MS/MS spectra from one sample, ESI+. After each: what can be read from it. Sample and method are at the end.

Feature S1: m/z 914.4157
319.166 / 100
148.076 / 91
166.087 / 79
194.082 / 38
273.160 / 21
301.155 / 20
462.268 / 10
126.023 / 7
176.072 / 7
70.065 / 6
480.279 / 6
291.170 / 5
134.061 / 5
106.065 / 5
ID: Small ions: 166.087 C9H12NO2+, 70.065 C4H8N+. tR 4.7 min.

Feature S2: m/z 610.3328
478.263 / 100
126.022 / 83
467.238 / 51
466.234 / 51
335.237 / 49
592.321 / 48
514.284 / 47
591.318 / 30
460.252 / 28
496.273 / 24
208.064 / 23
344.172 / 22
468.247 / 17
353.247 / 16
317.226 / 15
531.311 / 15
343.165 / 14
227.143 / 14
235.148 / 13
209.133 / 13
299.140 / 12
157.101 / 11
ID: C33H45N4O7+; most likely C33H44N4O7 as [M+H]+. No structure assigned. Class: Tetrapyrroles and derivatives. The selected precursor is its M+1 isotope peak. tR 4.6 min.

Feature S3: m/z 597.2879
464.283 / 100
126.022 / 73 C2H8NO3S+
482.287 / 26 C26H42O8+•
297.124 / 19 C17H17N2O3+
146.060 / 16 C9H8NO+
481.282 / 16
281.129 / 13 C17H17N2O2+
95.086 / 12 C7H11+
148.076 / 12 C9H10NO+
480.278 / 12
107.086 / 12 C8H11+
201.164 / 11 C15H21+
81.070 / 11 C6H9+
164.071 / 10 C9H10NO2+
133.101 / 10 C10H13+
208.064 / 10 C7H14NO4S+
339.267 / 9
215.179 / 9 C16H23+
346.184 / 9
147.117 / 9 C11H15+
135.117 / 9 C10H15+
93.070 / 9 C7H9+
ID: The ion is C26H49N2O9S2+. tR 5.2 min.

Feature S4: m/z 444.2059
165.091 / 100 C10H13O2+
426.195 / 33 C21H32NO6S+ loss of H2O
301.180 / 32 C19H25O3+ loss of C2H9NO4S
203.107 / 24 C13H15O2+
283.170 / 13 C19H23O2+ loss of C2H11NO5S
137.096 / 12 C9H13O+
126.022 / 12 C2H8NO3S+
149.096 / 11 C10H13O+
109.101 / 9 C8H13+
189.091 / 8 C12H13O2+
177.091 / 8 C11H13O2+
208.064 / 7 C7H14NO4S+
55.055 / 6 C4H7+
93.070 / 6 C7H9+
205.123 / 6 C13H17O2+
273.184 / 5
97.101 / 5 C7H13+
273.153 / 4 C14H25O3S+ loss of C7H9NO4
121.101 / 4 C9H13+
ID: Best ion formula, uncertain: C21H34NO7S+. Another ion of the same compound would help confirm this. tR 5.2 min.

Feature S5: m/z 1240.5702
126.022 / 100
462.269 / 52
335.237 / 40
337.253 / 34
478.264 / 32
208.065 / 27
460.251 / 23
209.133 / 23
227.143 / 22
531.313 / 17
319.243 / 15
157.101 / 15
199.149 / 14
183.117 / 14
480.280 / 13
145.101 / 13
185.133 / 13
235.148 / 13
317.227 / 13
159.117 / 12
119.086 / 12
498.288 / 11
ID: Small ions: 159.117 C12H15+, 157.101 C12H13+, 145.101 C11H13+, 119.086 C9H11+. tR 4.7 min.

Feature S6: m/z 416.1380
291.123 / 100 C16H19O5+ loss of C2H7NO3S
86.097 / 64 C5H12N+
231.102 / 32 C14H15O3+ loss of C4H11NO5S
126.022 / 28 C2H8NO3S+
211.060 / 21 C10H11O5+
263.128 / 19 C15H19O4+ loss of C3H7NO4S
259.097 / 17 C15H15O4+ loss of C3H11NO4S
217.086 / 15 C13H13O3+ loss of C5H13NO5S
197.081 / 13 C10H13O4+
199.076 / 12 C13H11O2+
143.118 / 10
249.112 / 10 C14H17O4+ loss of C4H9NO4S
245.186 / 10
416.136 / 8 precursor
235.097 / 8 C13H15O4+ loss of C5H11NO4S
273.113 / 7 C16H17O4+ loss of C2H9NO4S
143.086 / 7 C11H11+
171.081 / 7 C12H11O+
189.091 / 7 C12H13O2+
87.100 / 7
189.056 / 7 C11H9O3+
171.113 / 7
ID: C18H26NO8S+; most likely C18H25NO8S as [M+H]+. No structure assigned. tR 4.7 min.
Ranked candidates for C18H25NO8S [M+H]+: 0.21 COC1=C(OC)C(=O)C(CC=C(C)CCC(=O)NCCS(=O)(=O)O)=C(C)C1=O (in silico) | 0.79 none of these

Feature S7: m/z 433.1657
291.123 / 100 C16H19O5+ loss of C2H10N2O3S
416.138 / 35 C18H26NO8S+ loss of NH3
126.022 / 30 C2H8NO3S+
231.102 / 30 C14H15O3+
211.061 / 24 C10H11O5+
263.128 / 17 C15H19O4+ loss of C3H10N2O4S
259.097 / 15
71.086 / 15 C5H11+
217.086 / 14 C13H13O3+
149.024 / 13 C8H5O3+
199.076 / 12
81.070 / 12 C6H9+
249.113 / 11 C14H17O4+ loss of C4H12N2O4S
85.102 / 10 C6H13+
308.112 / 10 C15H18NO6+ loss of C3H11NO2S
197.081 / 10 C10H13O4+
255.211 / 10
415.186 / 9
57.070 / 9 C4H9+
95.086 / 9 C7H11+
193.098 / 9 C10H13N2O2+
273.114 / 8 C16H17O4+ loss of C2H12N2O4S
ID: Best ion formula, uncertain: C18H29N2O8S+. Another ion of the same compound would help confirm this. tR 4.7 min.

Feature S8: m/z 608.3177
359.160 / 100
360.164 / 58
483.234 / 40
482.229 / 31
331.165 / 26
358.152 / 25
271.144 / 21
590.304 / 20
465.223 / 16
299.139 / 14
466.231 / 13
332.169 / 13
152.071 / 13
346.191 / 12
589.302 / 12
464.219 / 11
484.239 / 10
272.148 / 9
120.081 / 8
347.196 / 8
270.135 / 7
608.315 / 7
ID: C33H43N4O7+; most likely C33H42N4O7 as [M+H]+. No structure assigned. The selected precursor is its M+1 isotope peak. tR 4.7 min.

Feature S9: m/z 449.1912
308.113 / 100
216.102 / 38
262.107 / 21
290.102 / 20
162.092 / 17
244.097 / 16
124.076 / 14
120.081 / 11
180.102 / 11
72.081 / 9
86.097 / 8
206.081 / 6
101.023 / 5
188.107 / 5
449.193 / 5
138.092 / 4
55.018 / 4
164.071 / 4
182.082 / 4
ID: Small ions: 124.076 C7H10NO+, 120.081 C8H10N+, 86.097 C5H12N+, 72.081 C4H10N+. tR 4.4 min.

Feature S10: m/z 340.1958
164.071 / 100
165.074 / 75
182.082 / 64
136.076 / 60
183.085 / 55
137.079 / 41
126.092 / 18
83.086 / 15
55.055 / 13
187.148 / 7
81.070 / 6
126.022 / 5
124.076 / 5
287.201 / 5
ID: Small ions: 136.076 C8H10NO+, 126.092 C7H12NO+, 124.076 C7H10NO+, 83.086 C6H11+, 81.070 C6H9+, 55.055 C4H7+. Possible markers: 136.076 (tyrosine immonium). tR 4.6 min.

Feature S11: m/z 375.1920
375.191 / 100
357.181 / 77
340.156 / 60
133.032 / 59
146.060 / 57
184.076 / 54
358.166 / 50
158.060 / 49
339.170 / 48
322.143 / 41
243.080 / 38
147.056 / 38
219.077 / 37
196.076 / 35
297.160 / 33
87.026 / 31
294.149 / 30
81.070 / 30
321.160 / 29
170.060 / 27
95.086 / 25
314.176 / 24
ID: Mass differences fit NH3 to 358.166, H2O to 357.181, H2O + NH3 to 340.156, 2 H2O to 339.170. Small ions: 95.086 C7H11+, 81.070 C6H9+. tR 4.6 min.

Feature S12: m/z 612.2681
180.102 / 100 C10H14NO2+
126.022 / 53
303.171 / 38 C17H23N2O3+
181.105 / 28
479.263 / 27
304.173 / 21 C12H27NNaO6+
478.258 / 21
462.267 / 20 C32H34N2O+•
124.076 / 18 C7H10NO+
480.278 / 18 C32H36N2O2+•
515.284 / 14
336.240 / 14
335.237 / 12 C24H31O+
209.133 / 11 C16H17+
208.064 / 11 C13H8N2O+•
337.252 / 11 C24H33O+
514.282 / 10
498.288 / 8
164.071 / 8 C9H10NO2+
124.043 / 8
461.255 / 8
227.144 / 8 C16H19O+
ID: Best ion formula, uncertain: C33H39N3NaO7+. Another ion of the same compound would help confirm this. tR 5.2 min.

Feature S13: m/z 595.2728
480.278 / 100
126.022 / 96 C2H8NO3S+
345.179 / 92
344.171 / 48
470.263 / 28
285.160 / 20 C17H21N2O2+
166.087 / 19 C9H12NO2+
83.086 / 16 C6H11+
286.163 / 15 C18H24NS+
346.179 / 14
343.165 / 13
55.055 / 11 C4H7+
180.102 / 11 C10H14NO2+
212.130 / 11
337.252 / 11
355.264 / 10 C24H35O2+
164.071 / 10 C9H10NO2+
85.065 / 9 C5H9O+
271.143 / 8
124.076 / 7 C7H10NO+
469.251 / 7
211.123 / 7 C14H15N2+
ID: C26H47N2O9S2+; most likely C26H43NO9S2 as [M+NH4]+. No structure assigned. Class: Steroids and steroid derivatives. This scan alone may not settle the call. tR 5.1 min.
Ranked candidates for C26H43NO9S2 [M+NH4]+: 0.15 CC(CCC(=O)NCCS(=O)(=O)O)C1CCC2C3C(OS(=O)(=O)O)CC4CC(=O)CCC4(C)C3CCC12C (in silico) | 0.85 none of these

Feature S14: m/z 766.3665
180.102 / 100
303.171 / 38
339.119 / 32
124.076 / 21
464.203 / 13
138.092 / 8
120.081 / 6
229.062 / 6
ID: Small ions: 138.092 C8H12NO+, 124.076 C7H10NO+, 120.081 C8H10N+. tR 5.1 min.

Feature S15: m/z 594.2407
478.262 / 100
126.022 / 94 C2H8NO3S+
353.248 / 36 C24H33O2+
335.238 / 17 C24H31O+
133.102 / 16 C10H13+
119.086 / 16 C9H11+
225.163 / 11 C17H21+
107.086 / 11 C8H11+
243.174 / 10 C17H23O+
211.148 / 10 C16H19+
497.279 / 9
105.070 / 9 C8H9+
95.086 / 9 C7H11+
108.011 / 9 C2H6NO2S+
208.064 / 9 C7H14NO4S+
496.271 / 9
147.117 / 9 C11H15+
183.117 / 9 C14H15+
123.081 / 8 C8H11O+
145.102 / 8 C11H13+
93.070 / 8 C7H9+
157.101 / 7 C12H13+
ID: C26H44NO10S2+; most likely C26H43NO10S2 as [M+H]+. No structure assigned. Class: Steroids and steroid derivatives. tR 4.6 min.
Ranked candidates for C26H43NO10S2 [M+H]+: 0.08 CC(CCC(=O)NCCS(=O)(=O)O)C1CCC2C3C(OS(=O)(=O)O)CC4CC(=O)CCC4(C)C3CC(O)C12C (in silico) | 0.07 CC(CCC(=O)NCCS(=O)(=O)O)C1CCC2C3C(O)C=C4CC(OS(=O)(=O)O)CCC4(C)C3CC(O)C12C | 0.06 CC(CCC(=O)NCCS(=O)(=O)O)C1CCC2C3C(O)CC4CC(=O)CCC4(C)C3CC(OS(=O)(=O)O)C12C (in silico) | 0.79 none of these

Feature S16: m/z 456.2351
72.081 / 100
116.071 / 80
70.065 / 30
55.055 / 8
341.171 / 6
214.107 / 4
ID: Candidate ion formulas, none certain: C21H34N3O8+ (score 0.70, explains 100%). The first would be C21H33N3O8 as [M+H]+. If C21H34N3O8+: main product ions: 341.171 C16H25N2O6+, 214.107 C10H16NO4+, 116.071 C5H10NO2+, 72.081 C4H10N+, 70.065 C4H8N+, 55.055 C4H7+. tR 4.8 min.

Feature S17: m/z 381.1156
176.074 / 100 C7H14NO2S+
102.055 / 46 C4H8NO2+
133.032 / 37 C5H9O2S+
150.059 / 29 C5H12NO2S+
61.011 / 23 C2H5S+
104.053 / 23 C4H10NS+
56.050 / 20 C3H6N+
232.064 / 16 C9H14NO4S+ loss of C5H11NO2S
128.071 / 13 C6H10NO2+
130.069 / 12 C6H12NS+
124.076 / 9 C7H10NO+
82.065 / 9 C5H8N+
87.027 / 7 C4H7S+
259.112 / 6 C11H19N2O3S+ loss of C3H6O3S
75.026 / 6 C3H7S+
120.081 / 6 C8H10N+
204.069 / 5 C8H14NO3S+ loss of C6H11NO3S
180.102 / 5 C10H14NO2+
ID: C14H25N2O6S2+; most likely C14H24N2O6S2 as [M+H]+. No structure assigned. Class: Carboxylic acids and derivatives. tR 4.4 min.
Ranked candidates for C14H24N2O6S2 [M+H]+: 0.11 CSCCC(NC(=O)C(CCSC)NC(=O)C(=O)C(C)O)C(=O)O (in silico) | 0.89 none of these

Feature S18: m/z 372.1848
247.169 / 100 C16H23O2+ loss of C2H7NO3S
126.022 / 87 C2H8NO3S+
372.186 / 58 precursor
79.054 / 55 C6H7+
145.101 / 48 C11H13+
93.070 / 44 C7H9+
91.054 / 44 C7H7+
201.164 / 43 C15H21+ loss of C3H9NO5S
81.070 / 42 C6H9+
135.081 / 41 C9H11O+
67.054 / 41 C5H7+
107.086 / 40 C8H11+
119.086 / 38 C9H11+
121.101 / 34 C9H13+
229.159 / 32 C16H21O+ loss of C2H9NO4S
105.070 / 31 C8H9+
95.086 / 30 C7H11+
166.086 / 30 C9H12NO2+
149.096 / 29 C10H13O+
133.102 / 27 C10H13+
124.076 / 27 C7H10NO+
131.086 / 26 C10H11+
ID: Tentatively the lipid FA 16:4;O amide of taurine (C18H29NO5S, [M+H]+). tR 4.4 min.

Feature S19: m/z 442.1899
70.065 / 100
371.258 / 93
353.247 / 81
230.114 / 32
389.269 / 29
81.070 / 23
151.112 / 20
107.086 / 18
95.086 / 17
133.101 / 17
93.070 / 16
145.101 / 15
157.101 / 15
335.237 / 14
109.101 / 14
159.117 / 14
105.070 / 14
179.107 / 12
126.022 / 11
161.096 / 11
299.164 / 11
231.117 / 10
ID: Small ions: 159.117 C12H15+, 157.101 C12H13+, 151.112 C10H15O+, 145.101 C11H13+, 133.101 C10H13+, 109.101 C8H13+, 107.086 C8H11+, 105.070 C8H9+, 95.086 C7H11+, 93.070 C7H9+, 81.070 C6H9+, 70.065 C4H8N+. Possible markers: 70.065 (proline immonium). tR 5.0 min.

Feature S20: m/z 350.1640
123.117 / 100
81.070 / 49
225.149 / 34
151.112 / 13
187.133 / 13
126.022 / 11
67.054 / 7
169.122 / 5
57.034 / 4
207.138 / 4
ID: Candidate ion formulas, none certain: C15H28NO6S+ (score 0.84, explains 100%); C17H25N3O3P+ (score 0.16, explains 97%). The first would be C15H27NO6S as [M+H]+. If C15H28NO6S+: fragment formulas: 225.149 C13H21O3+, 207.138 C13H19O2+, 187.133 C10H19O3+, 169.122 C10H17O2+, 151.112 C10H15O+, 126.022 C2H8NO3S+, 123.117 C9H15+, 81.070 C6H9+, 67.054 C5H7+, 57.034 C3H5O+. tR 4.5 min.

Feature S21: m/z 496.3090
108.048 / 100 C3H10NOS+
496.311 / 87 precursor
478.303 / 70
414.300 / 66 C26H40NO3+ loss of CH6O2S
432.311 / 48 C26H42NO4+ loss of CH4OS
98.060 / 44 C5H8NO+
335.237 / 28 C24H31O+ loss of C3H15NO4S
460.294 / 26
353.247 / 24 C24H33O2+ loss of C3H13NO3S
126.022 / 23 C2H8NO3S+
396.290 / 23 C26H38NO2+ loss of CH8O3S
378.280 / 16 C26H36NO+ loss of CH10O4S
105.070 / 14 C8H9+
317.227 / 14 C24H29+ loss of C3H17NO5S
119.086 / 13 C9H11+
145.102 / 13 C11H13+
95.086 / 12 C7H11+
157.101 / 12 C12H13+
93.070 / 11 C7H9+
159.117 / 11 C12H15+
211.148 / 10 C16H19+
107.086 / 10 C8H11+
ID: C27H46NO5S+; most likely C27H45NO5S as [M+H]+. No structure assigned. Class: Steroids and steroid derivatives. tR 5.2 min.
Ranked candidates for C27H45NO5S [M+H]+: 0.30 CC(CCC(=O)NCCS(C)=O)C1CCC2C3C(=O)CC4CC(O)CCC4(C)C3CC(O)C12C | 0.70 none of these

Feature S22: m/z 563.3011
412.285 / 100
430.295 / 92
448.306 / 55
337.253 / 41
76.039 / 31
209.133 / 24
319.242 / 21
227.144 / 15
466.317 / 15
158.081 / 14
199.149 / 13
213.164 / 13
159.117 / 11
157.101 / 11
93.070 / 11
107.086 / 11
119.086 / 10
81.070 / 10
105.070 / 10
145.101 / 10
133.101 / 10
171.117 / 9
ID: The ion is C26H47N2O9S+. tR 5.2 min.

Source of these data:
Source: Mus musculus
Mass spectrometer: Q Exactive
Data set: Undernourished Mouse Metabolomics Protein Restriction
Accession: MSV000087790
